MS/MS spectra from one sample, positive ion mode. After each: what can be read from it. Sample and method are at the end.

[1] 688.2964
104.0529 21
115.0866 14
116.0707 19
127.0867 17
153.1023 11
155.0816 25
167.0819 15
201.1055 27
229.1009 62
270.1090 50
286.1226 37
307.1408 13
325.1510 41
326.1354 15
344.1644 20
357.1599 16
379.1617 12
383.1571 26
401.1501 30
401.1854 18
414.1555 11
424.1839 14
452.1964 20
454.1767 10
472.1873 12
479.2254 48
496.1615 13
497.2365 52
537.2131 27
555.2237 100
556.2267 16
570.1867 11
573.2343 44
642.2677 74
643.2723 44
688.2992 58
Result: Low-mass fragments fit 167.0819 C8H11N2O2+, 155.0816 C7H11N2O2+, 153.1023 C8H13N2O+, 127.0867 C6H11N2O+, 116.0707 C5H10NO2+, 115.0866 C5H11N2O+. No formula scored well. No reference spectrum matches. tR 122 s.

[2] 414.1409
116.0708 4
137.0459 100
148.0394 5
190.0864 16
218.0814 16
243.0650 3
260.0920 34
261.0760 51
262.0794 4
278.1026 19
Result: Reads as metal adduct ion. tR 123 s.

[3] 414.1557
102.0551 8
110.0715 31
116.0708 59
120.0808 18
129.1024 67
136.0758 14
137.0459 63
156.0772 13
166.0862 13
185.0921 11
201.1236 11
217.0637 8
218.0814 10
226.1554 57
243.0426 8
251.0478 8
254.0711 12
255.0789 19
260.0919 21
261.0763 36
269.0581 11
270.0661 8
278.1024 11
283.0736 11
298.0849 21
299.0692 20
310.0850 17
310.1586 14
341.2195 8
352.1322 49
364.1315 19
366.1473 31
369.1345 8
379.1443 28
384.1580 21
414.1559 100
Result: Mass differences fit CH3NO to 369.1345. Low-mass fragments fit 156.0772 C6H10N3O2+, 137.0459 C5H5N4O+, 136.0758 C8H10NO+, 129.1024 C6H13N2O+, 120.0808 C8H10N+, 116.0708 C5H10NO2+, 110.0715 C5H8N3+, 102.0551 C4H8NO2+. No formula scored well. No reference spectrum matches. tR 134 s.

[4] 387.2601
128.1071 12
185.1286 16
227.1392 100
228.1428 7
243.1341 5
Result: Likely formula C18H34N4O5 ([M+H]+, ion C18H35N4O5+). A better scan would help confirm this. tR 136 s.
Peaks: m/z 243.1341 C11H19N2O4+ loss of C7H16N2O; m/z 227.1392 C11H19N2O3+ loss of C7H16N2O2; m/z 185.1286 C9H17N2O2+; m/z 128.1071 C7H14NO+

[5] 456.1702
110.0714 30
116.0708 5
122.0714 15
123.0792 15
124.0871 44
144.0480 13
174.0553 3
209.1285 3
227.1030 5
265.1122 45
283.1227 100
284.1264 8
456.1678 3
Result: Candidate ion formulas, none certain: C22H26N5O4S+ 0.70. The first would be C22H25N5O4S as [M+H]+. Assuming C22H26N5O4S+: fragments: 265.1122 C12H17N4OS+, 227.1030 C10H15N2O4+, 144.0480 C6H10NOS+, 124.0871 C6H10N3+, 122.0714 C6H8N3+, 116.0708 C5H10NO2+, 110.0714 C5H8N3+. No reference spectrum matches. tR 140 s.

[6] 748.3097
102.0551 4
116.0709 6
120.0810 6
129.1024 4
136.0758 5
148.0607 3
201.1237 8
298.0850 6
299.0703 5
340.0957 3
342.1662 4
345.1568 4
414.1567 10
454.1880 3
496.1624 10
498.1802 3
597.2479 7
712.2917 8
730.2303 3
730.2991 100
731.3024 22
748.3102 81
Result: Mass differences fit H2O to 730.2991. Low-mass fragments fit 136.0758 C8H10NO+, 120.0810 C8H10N+, 116.0709 C5H10NO2+. No formula scored well. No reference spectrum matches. tR 141 s.

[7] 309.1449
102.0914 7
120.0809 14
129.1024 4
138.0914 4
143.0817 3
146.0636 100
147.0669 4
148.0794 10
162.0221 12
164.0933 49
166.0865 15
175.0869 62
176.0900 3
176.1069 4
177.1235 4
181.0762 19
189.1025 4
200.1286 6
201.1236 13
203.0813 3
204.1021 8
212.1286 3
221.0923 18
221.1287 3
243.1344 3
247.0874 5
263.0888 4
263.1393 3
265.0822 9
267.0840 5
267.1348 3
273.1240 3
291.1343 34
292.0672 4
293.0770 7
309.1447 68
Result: Likely formula C15H20N2O5 ([M+H]+, ion C15H21N2O5+). Likely class: Carboxylic acids and derivatives. A better scan would help confirm this. tR 143 s.
Chance of each structure for C15H20N2O5 [M+H]+: COC(=O)C(N)CCC(=O)NC(Cc1ccccc1)C(=O)O (in silico): 13%; none of these: 87%
Peaks: m/z 309.1447 C15H21N2O5+ (precursor); m/z 291.1343 C15H19N2O4+ loss of H2O; m/z 265.0822 C12H13N2O5+ loss of C3H8; m/z 221.0923 C11H13N2O3+ loss of C4H8O2; m/z 204.1021 C12H14NO2+ loss of C3H7NO3; m/z 201.1236 C9H17N2O3+ loss of C6H4O2; m/z 200.1286 C10H18NO3+ loss of C5H3NO2; m/z 189.1025 C11H13N2O+ loss of C4H8O4; m/z 181.0762 C12H9N2+ loss of C3H12O5; m/z 176.1069 C11H14NO+ loss of C4H7NO4; m/z 175.0869 C10H11N2O+ loss of C5H10O4; m/z 166.0865 C9H12NO2+ loss of C6H9NO3; m/z 138.0914 C8H12NO+ loss of C7H9NO4; m/z 129.1024 C6H13N2O+ loss of C9H8O4; m/z 120.0809 C8H10N+ loss of C7H11NO5; m/z 102.0914 C5H12NO+

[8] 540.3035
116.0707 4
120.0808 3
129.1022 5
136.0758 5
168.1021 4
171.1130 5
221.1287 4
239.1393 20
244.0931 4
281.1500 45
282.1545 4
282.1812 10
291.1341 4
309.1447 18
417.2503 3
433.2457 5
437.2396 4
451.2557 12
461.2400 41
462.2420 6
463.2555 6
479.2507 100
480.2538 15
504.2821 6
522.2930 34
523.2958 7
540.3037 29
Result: Mass differences fit H2O to 522.2930. Candidate ion formulas, none certain: C25H42N5O8+ 0.56. The first would be C25H41N5O8 as [M+H]+. Assuming C25H42N5O8+: fragment formulas: 522.2930 C25H40N5O7+, 504.2821 C25H38N5O6+, 479.2507 C23H35N4O7+, 463.2555 C23H35N4O6+, 461.2400 C23H33N4O6+, 451.2557 C22H35N4O6+, 437.2396 C21H33N4O6+, 433.2457 C22H33N4O5+, 309.1447 C15H21N2O5+, 282.1812 C14H24N3O3+, 281.1500 C14H21N2O4+, 239.1393 C12H19N2O3+, 171.1130 C8H15N2O2+, 136.0758 C8H10NO+, 129.1022 C6H13N2O+. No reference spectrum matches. tR 144 s.

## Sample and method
Source: Streptomyces sp.
Instrument: Q Exactive
Preparation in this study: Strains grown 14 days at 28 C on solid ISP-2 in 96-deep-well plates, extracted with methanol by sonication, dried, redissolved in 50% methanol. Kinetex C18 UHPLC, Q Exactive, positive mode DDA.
Medium: ISP-2 agar
Method: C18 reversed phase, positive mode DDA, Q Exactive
Time: 14 days
Extract: methanol
Material: culture extract
Title: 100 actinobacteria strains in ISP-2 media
